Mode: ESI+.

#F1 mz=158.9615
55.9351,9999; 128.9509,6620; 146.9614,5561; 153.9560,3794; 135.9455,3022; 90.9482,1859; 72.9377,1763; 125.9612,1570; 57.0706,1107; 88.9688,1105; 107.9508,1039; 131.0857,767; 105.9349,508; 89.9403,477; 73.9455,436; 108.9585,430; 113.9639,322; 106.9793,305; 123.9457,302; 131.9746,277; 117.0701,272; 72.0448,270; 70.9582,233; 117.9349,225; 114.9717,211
Reads as inorganic or metal-containing ion. RT = 4.3 min

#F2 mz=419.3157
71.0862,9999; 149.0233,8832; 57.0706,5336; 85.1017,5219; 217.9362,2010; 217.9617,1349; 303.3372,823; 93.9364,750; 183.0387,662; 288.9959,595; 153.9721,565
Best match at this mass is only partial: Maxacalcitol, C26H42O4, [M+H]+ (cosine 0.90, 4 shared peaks). Ranked ion formulas (unconfirmed): C26H43O4+ (score 0.84, explains 62%). Top candidate: [M+H]+ of C26H42O4. Under C26H43O4+: main product ions: 149.0233 C8H5O3+, 85.1017 C6H13+, 71.0862 C5H11+, 57.0706 C4H9+. RT = 5.1 min

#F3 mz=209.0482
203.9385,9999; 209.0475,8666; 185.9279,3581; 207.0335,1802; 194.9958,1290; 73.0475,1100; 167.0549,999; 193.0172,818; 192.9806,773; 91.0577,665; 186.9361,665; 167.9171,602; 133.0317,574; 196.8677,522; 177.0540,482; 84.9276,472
Reads as inorganic or metal-containing ion. This scan alone may not settle the call. RT = 5.0 min

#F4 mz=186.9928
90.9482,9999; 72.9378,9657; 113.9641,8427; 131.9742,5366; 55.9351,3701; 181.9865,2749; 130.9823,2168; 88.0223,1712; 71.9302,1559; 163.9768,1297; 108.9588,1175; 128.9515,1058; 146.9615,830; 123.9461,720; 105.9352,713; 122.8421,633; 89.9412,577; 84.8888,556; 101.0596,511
Reads as inorganic or metal-containing ion. RT = 5.0 min

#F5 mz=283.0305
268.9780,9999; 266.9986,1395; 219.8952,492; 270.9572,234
Reads as inorganic or metal-containing ion. RT = 4.8 min

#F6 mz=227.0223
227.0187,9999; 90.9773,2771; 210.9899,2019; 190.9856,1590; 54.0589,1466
Reads as inorganic or metal-containing ion. This scan alone may not settle the call. RT = 4.8 min

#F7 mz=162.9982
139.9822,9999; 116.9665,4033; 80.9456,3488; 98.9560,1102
Reads as inorganic or metal-containing ion. RT = 5.4 min

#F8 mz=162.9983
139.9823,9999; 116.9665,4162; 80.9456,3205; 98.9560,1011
Reads as inorganic or metal-containing ion. RT = 4.9 min

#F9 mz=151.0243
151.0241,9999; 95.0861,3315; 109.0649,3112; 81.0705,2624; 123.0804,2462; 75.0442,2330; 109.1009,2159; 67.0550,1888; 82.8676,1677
Ion formula probably C4H7O6+. May be an in-source fragment. RT = 5.5 min

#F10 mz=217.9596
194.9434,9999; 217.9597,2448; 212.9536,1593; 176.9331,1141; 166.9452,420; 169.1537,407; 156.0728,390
Reads as inorganic or metal-containing ion. RT = 5.2 min

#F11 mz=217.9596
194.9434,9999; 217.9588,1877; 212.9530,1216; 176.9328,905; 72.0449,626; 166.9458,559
Reads as inorganic or metal-containing ion. RT = 4.8 min

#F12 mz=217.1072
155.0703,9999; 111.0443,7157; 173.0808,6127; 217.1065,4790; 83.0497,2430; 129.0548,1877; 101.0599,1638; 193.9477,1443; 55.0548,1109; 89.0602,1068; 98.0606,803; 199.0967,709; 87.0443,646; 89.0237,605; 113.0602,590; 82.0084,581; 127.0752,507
[M+H]+ of C10H16O5; best candidate, uncertain: Lactone G (AA-DEG), O=C1CCCCC(=O)OCCOCCO1. RT = 5.2 min.
Possible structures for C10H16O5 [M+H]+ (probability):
  Lactone G (AA-DEG), O=C1CCCCC(=O)OCCOCCO1 0.61
  not listed 0.39
Annotated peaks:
  217.1065 = C10H17O5+ (precursor)
  199.0967 = C10H15O4+
  173.0808 = C8H13O4+
  155.0703 = C8H11O3+
  129.0548 = C6H9O3+
  127.0752 = C7H11O2+
  113.0602 = C6H9O2+
  111.0443 = C6H7O2+
  101.0599 = C5H9O2+
  89.0602 = C4H9O2+
  89.0237 = C3H5O3+
  87.0443 = C4H7O2+
  83.0497 = C5H7O+
  55.0548 = C4H7+

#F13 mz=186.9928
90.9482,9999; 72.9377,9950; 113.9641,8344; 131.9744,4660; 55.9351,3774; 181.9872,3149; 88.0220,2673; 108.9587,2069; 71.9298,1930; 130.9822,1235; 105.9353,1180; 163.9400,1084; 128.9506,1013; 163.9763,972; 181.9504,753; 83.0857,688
Reads as inorganic or metal-containing ion. RT = 4.6 min

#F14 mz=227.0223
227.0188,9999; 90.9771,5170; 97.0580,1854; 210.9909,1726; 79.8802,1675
Reads as inorganic or metal-containing ion. This scan alone may not settle the call. RT = 5.5 min

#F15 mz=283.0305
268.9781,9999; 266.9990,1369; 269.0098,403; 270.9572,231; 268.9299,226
Reads as inorganic or metal-containing ion. RT = 5.5 min

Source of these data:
Sample origin: Leptolyngbya boryana PCC 6306
Mass spectrometer: Q Exactive HF
Run details: material: cell pellet; extract: methanol-water (4:1); method: C18 reverse phase, positive ESI, Q Exactive HF
Dataset: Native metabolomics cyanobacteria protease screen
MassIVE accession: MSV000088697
